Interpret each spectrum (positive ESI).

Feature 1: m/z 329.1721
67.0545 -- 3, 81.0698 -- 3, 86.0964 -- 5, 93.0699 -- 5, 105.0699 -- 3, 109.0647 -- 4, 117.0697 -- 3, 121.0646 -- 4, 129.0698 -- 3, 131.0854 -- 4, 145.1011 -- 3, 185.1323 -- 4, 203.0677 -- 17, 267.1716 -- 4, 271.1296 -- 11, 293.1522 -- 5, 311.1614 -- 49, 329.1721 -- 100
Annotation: C18H26NaO4+; most likely C18H26O4 as [M+Na]+. No structure assigned. Confidence 0.90. Observed at 4.4 min.
Peak assignments: 67.0545 = C5H7+ | 81.0698 = C6H9+ | 93.0699 = C7H9+ | 105.0699 = C8H9+ | 109.0647 = C7H9O+ | 117.0697 = C9H9+ | 121.0646 = C8H9O+ | 129.0698 = C10H9+ | 131.0854 = C10H11+ (loss of C8H15NaO4) | 185.1323 = C14H17+ (loss of C4H9NaO4) | 203.0677 = C10H12NaO3+ (loss of C8H14O) | 267.1716 = C17H24NaO+ (loss of CH2O3) | 271.1296 = C15H20NaO3+ (loss of C3H6O) | 311.1614 = C18H24NaO3+ (loss of H2O) | 329.1721 = precursor

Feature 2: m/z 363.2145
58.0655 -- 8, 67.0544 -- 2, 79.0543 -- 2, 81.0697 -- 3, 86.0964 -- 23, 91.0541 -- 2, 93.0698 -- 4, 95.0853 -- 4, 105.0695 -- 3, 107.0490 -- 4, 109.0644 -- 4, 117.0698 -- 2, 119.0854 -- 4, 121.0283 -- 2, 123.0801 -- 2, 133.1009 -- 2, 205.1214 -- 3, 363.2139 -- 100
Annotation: By mass alone: 133.1009 C10H13+, 123.0801 C8H11O+, 119.0854 C9H11+, 117.0698 C9H9+, 109.0644 C7H9O+, 107.0490 C7H7O+, 105.0695 C8H9+, 95.0853 C7H11+, 93.0698 C7H9+, 91.0541 C7H7+, 86.0964 C5H12N+, 81.0697 C6H9+, 79.0543 C6H7+, 67.0544 C5H7+, 58.0655 C3H8N+. Possible markers: 86.0964 (leucine or isoleucine immonium). Observed at 4.5 min.

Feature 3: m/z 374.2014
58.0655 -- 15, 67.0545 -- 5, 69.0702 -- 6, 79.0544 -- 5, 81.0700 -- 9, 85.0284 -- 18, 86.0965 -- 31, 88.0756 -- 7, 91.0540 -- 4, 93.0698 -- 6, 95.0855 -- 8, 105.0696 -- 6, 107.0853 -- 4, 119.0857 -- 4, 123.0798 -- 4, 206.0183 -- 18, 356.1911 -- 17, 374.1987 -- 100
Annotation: Losses from the precursor: H2O to 356.1911. By mass alone: 119.0857 C9H11+, 107.0853 C8H11+, 105.0696 C8H9+, 95.0855 C7H11+, 93.0698 C7H9+, 91.0540 C7H7+, 88.0756 C4H10NO+, 86.0965 C5H12N+, 85.0284 C4H5O2+, 81.0700 C6H9+, 79.0544 C6H7+, 69.0702 C5H9+, 67.0545 C5H7+, 58.0655 C3H8N+. Possible markers: 86.0965 (leucine or isoleucine immonium). Observed at 4.5 min.

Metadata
Source given for the study: environmental samples
Acquired on: Q Exactive
Sample: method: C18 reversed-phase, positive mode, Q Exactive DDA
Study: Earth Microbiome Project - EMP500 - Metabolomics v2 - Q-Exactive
